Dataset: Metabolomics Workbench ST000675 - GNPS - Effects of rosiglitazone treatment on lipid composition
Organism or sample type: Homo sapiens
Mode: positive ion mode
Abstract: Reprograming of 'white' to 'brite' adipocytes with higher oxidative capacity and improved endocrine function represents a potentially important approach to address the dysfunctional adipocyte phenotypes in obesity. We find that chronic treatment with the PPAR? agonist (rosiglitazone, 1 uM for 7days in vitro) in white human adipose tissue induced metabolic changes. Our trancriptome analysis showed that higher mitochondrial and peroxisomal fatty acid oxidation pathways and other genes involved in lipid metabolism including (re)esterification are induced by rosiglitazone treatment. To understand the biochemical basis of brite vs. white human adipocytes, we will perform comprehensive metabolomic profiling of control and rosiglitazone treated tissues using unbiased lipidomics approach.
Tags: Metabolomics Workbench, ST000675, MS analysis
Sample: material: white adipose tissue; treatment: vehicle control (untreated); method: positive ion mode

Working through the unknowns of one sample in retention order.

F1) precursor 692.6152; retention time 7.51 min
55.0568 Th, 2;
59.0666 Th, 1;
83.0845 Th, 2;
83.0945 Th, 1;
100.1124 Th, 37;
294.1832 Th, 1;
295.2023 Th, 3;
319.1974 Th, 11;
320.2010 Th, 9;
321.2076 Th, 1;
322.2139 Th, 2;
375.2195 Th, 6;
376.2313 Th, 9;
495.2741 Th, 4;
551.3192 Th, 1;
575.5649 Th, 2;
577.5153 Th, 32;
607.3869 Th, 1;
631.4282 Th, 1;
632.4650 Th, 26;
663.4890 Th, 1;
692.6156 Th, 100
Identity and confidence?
Low-mass fragments fit 100.1124 C6H14N+, 83.0845 C6H11+. No formula scored well. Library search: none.

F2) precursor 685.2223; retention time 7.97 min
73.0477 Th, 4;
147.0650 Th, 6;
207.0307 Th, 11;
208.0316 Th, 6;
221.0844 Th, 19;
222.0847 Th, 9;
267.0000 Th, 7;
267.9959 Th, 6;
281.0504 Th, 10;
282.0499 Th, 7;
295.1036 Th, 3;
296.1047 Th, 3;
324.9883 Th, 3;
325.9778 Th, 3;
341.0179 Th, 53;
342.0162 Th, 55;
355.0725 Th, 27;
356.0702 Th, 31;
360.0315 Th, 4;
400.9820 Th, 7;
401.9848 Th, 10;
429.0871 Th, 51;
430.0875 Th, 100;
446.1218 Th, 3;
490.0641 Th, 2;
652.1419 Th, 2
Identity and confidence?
Likely siloxane background ion.

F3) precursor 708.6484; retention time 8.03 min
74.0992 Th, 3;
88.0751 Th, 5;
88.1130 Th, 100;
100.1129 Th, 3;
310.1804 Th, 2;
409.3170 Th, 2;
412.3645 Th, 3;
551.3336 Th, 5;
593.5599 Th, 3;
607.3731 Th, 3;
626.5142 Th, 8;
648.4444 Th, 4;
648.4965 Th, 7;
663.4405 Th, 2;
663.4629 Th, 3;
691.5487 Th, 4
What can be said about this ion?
Low-mass fragments fit 88.1130 C5H14N+. Candidate ion formulas, none certain: C44H86NO5+ 0.42. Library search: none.

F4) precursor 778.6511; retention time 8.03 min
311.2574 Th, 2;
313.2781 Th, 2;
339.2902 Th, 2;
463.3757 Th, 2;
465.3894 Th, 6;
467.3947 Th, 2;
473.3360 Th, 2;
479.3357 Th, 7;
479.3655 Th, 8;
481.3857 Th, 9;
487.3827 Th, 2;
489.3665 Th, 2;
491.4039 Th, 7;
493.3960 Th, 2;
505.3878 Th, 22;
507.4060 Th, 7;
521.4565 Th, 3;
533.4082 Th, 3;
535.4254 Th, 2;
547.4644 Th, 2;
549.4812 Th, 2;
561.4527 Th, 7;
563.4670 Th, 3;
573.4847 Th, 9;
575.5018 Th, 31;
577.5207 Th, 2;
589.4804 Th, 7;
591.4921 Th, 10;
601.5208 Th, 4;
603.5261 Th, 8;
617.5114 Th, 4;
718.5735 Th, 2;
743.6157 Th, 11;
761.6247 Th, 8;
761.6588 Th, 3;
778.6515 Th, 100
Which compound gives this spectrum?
Mass differences fit NH3 to 761.6247, H2O + NH3 to 743.6157. Ion formula probably C47H88NO7+. Class: Glycerolipids.

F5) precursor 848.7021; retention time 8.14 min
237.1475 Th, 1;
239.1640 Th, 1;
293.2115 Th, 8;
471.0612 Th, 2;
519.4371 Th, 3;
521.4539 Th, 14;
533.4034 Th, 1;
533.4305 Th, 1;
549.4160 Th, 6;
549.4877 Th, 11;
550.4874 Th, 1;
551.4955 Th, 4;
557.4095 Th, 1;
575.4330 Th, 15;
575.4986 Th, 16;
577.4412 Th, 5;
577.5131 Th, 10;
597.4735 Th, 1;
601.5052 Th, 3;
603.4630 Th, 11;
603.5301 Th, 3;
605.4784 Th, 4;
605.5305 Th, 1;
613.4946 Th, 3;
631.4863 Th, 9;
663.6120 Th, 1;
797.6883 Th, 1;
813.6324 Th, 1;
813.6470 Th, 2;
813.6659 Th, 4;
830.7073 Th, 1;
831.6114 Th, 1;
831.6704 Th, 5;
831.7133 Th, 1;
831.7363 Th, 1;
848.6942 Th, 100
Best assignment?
Mass differences fit H2O + NH3 to 813.6659. Ion formula probably C51H94NO8+.

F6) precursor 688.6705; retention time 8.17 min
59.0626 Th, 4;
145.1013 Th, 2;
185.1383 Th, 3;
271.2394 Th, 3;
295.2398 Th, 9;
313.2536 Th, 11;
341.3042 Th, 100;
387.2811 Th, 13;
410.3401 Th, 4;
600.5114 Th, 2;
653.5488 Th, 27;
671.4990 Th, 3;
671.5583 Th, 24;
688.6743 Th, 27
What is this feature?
Candidate ion formulas, none certain: C44H86N3O2+ 0.29. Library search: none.

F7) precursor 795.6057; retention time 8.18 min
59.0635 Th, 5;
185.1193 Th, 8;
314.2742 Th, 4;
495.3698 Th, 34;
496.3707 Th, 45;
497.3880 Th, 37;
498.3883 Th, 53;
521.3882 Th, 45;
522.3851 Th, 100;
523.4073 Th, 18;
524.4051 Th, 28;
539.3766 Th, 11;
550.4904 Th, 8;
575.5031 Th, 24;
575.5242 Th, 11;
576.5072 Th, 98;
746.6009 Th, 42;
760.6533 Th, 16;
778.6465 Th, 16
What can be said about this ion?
Ion formula probably C48H84NaO7+.

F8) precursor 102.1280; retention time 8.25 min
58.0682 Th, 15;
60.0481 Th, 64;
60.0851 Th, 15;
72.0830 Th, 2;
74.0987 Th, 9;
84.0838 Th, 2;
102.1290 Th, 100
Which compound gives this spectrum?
Ion formula probably C6H16N+. Possibly formed in the source.

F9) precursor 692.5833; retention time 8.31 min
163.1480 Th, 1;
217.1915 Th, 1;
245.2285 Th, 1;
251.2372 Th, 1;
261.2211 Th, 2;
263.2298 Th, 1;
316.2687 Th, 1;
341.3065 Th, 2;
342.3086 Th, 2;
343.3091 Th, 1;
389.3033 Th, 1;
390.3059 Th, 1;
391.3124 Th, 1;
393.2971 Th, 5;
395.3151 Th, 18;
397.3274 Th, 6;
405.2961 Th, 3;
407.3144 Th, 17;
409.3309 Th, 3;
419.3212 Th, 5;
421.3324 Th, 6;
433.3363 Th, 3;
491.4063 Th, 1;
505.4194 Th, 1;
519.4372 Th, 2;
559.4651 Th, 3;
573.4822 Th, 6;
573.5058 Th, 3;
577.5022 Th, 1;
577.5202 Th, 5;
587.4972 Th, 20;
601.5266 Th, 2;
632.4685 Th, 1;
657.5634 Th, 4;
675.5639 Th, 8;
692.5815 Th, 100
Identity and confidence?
Composition C42H78NO6+; not identified further. Class: Glycerolipids.

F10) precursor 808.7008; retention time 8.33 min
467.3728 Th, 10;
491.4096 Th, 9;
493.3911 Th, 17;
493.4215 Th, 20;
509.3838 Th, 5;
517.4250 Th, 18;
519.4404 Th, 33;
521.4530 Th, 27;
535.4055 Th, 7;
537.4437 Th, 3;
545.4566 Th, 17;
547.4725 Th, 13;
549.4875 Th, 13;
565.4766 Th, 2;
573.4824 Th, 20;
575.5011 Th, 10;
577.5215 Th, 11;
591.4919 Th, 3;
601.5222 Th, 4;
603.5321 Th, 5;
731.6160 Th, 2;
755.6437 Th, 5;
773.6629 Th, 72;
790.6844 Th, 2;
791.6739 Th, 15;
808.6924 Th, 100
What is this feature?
Mass differences fit NH3 to 791.6739, H2O + NH3 to 773.6629. No formula scored well. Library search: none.

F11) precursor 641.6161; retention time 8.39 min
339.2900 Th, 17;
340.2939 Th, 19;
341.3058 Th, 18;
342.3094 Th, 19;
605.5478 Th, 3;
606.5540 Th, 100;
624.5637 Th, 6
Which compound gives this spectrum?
Candidate ion formulas, none certain: C39H81N2O4+ 0.10. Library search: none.

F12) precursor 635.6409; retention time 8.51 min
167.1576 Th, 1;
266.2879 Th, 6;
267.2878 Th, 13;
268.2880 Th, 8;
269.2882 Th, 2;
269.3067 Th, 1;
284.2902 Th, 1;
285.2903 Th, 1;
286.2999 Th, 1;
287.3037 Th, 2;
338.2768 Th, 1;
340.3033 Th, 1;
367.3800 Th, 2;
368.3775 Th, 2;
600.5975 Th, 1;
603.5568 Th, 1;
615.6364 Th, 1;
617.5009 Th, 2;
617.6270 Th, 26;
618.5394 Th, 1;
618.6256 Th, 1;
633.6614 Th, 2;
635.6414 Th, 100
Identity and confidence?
Ion formula probably C41H83N2O2+. Another ion of the same compound would help confirm this.

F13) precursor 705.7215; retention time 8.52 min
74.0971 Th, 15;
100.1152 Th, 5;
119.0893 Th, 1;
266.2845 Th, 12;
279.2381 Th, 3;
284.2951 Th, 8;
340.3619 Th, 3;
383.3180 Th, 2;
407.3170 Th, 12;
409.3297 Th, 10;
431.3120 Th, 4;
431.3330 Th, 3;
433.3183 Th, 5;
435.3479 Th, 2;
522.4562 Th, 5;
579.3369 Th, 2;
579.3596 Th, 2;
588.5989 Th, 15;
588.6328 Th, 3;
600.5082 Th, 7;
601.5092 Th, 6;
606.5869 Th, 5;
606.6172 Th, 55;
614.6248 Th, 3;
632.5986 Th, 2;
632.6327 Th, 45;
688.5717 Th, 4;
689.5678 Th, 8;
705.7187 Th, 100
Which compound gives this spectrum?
Low-mass fragments fit 74.0971 C4H12N+. Candidate ion formulas, none certain: C46H93N2O2+ 0.30. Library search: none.

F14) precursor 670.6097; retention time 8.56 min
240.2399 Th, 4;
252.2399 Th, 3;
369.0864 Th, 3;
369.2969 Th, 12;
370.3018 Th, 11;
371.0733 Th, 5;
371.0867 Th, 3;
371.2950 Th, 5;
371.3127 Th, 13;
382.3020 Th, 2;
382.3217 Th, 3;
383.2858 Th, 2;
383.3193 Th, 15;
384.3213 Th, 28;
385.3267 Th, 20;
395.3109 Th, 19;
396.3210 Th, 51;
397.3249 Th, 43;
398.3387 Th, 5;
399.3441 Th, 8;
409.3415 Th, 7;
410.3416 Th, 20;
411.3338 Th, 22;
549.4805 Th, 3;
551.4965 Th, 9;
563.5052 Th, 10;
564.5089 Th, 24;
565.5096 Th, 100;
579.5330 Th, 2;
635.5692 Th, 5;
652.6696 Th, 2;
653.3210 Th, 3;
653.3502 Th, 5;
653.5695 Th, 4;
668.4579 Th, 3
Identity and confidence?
Composition C42H81NNaO3+; not identified further. Another ion of the same compound would help confirm this.

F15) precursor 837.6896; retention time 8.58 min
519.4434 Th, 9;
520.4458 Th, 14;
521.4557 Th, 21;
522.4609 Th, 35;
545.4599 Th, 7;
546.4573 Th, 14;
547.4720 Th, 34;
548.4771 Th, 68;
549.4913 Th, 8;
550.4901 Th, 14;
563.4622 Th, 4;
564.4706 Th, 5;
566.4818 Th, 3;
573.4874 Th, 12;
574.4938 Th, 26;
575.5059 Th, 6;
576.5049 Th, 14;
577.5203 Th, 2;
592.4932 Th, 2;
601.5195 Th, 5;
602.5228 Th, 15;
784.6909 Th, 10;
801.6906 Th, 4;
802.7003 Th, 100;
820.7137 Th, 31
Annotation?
Ion formula probably C49H93N2O8+. Another ion of the same compound would help confirm this.

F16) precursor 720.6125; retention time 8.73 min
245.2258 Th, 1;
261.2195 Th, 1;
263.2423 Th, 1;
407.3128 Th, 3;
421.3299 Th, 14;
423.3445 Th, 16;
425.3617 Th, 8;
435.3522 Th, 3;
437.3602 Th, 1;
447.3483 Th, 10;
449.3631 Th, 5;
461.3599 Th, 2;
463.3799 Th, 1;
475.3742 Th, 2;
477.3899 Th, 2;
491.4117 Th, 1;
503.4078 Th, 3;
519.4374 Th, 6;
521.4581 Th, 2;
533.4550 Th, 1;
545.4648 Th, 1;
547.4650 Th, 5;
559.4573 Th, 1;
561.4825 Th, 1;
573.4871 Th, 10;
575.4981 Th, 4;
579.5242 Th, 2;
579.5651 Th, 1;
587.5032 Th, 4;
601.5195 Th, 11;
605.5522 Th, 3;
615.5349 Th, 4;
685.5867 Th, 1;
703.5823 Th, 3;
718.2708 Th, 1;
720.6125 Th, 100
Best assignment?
Ion formula probably C44H82NO6+.
